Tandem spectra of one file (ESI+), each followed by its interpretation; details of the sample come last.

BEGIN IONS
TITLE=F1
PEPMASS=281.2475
83.0849 100 C6H11+
263.2376 92 C18H31O+ (H2O lost)
245.2292 74
111.1176 66 C8H15+
281.2487 58 C18H33O2+ (precursor)
97.1000 53
123.1182 30
179.1451 29
135.1182 29
133.1010 27 C10H13+
END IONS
Ion formula C18H33O2+; adduct and structure open. A better scan would help confirm this. Confidence 0.98. Retention time: 9.8 min.

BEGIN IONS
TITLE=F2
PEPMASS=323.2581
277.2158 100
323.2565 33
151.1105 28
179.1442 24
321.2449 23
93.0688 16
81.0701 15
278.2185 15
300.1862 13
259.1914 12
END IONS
Ion formula C20H35O3+; adduct and structure open. Retention time: 9.7 min.

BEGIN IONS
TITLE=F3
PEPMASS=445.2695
445.2680 100 C25H37N2O5+ (precursor)
165.0913 55 C10H13O2+
443.3535 15
443.3097 12
397.3415 10
166.0956 9
205.0218 5
177.1648 5
398.3452 4
425.3400 4
END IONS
Tentative composition C25H37N2O5+. Confidence 0.57. Retention time: 9.7 min.

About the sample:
Organism: Mus musculus
MS platform: maXis
Study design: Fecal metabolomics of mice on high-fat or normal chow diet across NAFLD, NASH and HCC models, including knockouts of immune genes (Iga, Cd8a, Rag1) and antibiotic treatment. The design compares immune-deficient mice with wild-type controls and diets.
Treatment: normal chow diet
Material: feces
Antibiotics: none
Method: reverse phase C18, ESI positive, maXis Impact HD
Extract: ethanol-water (9:1)
Time: 2-3 months
Strain: FVB
Study: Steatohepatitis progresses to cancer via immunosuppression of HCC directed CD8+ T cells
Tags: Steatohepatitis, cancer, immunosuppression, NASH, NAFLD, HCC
